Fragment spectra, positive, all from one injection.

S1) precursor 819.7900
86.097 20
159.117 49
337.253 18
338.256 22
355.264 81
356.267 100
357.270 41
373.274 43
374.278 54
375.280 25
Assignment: Fragments with one fitting formula: 159.117 C12H15+, 86.097 C5H12N+. RT 4.7 min.

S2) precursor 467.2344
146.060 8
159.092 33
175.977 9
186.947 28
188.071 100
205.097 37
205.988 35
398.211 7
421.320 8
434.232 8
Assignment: Fragments with one fitting formula: 159.092 C10H11N2+. RT 7.7 min.

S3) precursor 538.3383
70.065 20 C4H8N+
72.081 32 C4H10N+
84.045 22 C4H6NO+
86.097 26 C5H12N+
120.081 28 C8H10N+
148.004 100
148.061 45 C5H10NO4+
319.243 20
337.253 27
484.306 20 C29H42NO5+ loss of 3 H2O
Assignment: Likely Glu-CA, CC(CCC(=O)NC(CCC(=O)O)C(=O)O)C1CCC2C3C(O)CC4CC(O)CCC4(C)C3CC(O)C12C or a close isomer (C29H47NO8, [M+H]+). Class: Steroids and steroid derivatives. This scan alone may not settle the call. RT 4.4 min.
Chance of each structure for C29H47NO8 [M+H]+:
  Glu-CA, CC(CCC(=O)NC(CCC(=O)O)C(=O)O)C1CCC2C3C(O)CC4CC(O)CCC4(C)C3CC(O)C12C, p=34%
  other, p=66%

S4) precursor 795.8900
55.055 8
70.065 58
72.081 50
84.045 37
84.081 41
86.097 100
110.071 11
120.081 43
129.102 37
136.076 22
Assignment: Fragments with one fitting formula: 136.076 C8H10NO+, 120.081 C8H10N+, 110.071 C5H8N3+, 86.097 C5H12N+, 84.081 C5H10N+, 84.045 C4H6NO+, 72.081 C4H10N+, 70.065 C4H8N+, 55.055 C4H7+. RT 5.3 min.

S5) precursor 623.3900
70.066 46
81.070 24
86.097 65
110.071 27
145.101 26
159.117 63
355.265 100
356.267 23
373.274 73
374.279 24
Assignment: Fragments with one fitting formula: 159.117 C12H15+, 145.101 C11H13+, 110.071 C5H8N3+, 86.097 C5H12N+, 81.070 C6H9+, 70.066 C4H8N+. Ranked ion formulas (unconfirmed): C33H55N2O9+ (91% of fragment height). RT 4.7 min.

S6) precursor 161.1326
78.931 15
79.055 12 C6H7+ loss of C6H10
81.070 11 C6H9+ loss of C6H8
91.055 14 C7H7+ loss of C5H10
105.070 18 C8H9+ loss of C4H8
119.086 23 C9H11+ loss of C3H6
119.957 30
133.101 24 C10H13+ loss of C2H4
137.968 14
161.133 100 C12H17+ (precursor)
Assignment: Composition C12H17+; not identified further. Possibly formed in the source. RT 7.4 min.

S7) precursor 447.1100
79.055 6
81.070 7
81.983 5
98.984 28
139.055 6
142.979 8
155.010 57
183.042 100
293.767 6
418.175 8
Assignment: Fragments with one fitting formula: 139.055 C11H7+, 81.070 C6H9+, 79.055 C6H7+. RT 8.4 min.

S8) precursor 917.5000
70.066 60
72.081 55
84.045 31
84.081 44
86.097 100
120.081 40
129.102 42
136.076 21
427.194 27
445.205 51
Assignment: Fragments with one fitting formula: 136.076 C8H10NO+, 129.102 C6H13N2O+, 120.081 C8H10N+, 86.097 C5H12N+, 84.081 C5H10N+, 84.045 C4H6NO+, 72.081 C4H10N+, 70.066 C4H8N+. RT 4.7 min.

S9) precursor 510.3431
86.096 26 C5H12N+
102.055 31 C4H8NO2+
120.066 100 C4H10NO3+
209.133 28 C16H17+
227.145 25
319.243 15
337.253 48
353.249 51
456.312 37 C28H42NO4+ loss of 3 H2O
474.268 39
Assignment: Likely Thr-CA, CC(O)C(NC(=O)CCC(C)C1CCC2C3C(O)CC4CC(O)CCC4(C)C3CC(O)C12C)C(=O)O or a close isomer (C28H47NO7, [M+H]+). Class: Steroids and steroid derivatives. RT 4.4 min.

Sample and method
Organism: Mus musculus
MS platform: Q Exactive
Method: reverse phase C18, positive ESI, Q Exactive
Extract: methanol-water (1:1)
Project: ABX 3D Mouse Plates 1-16
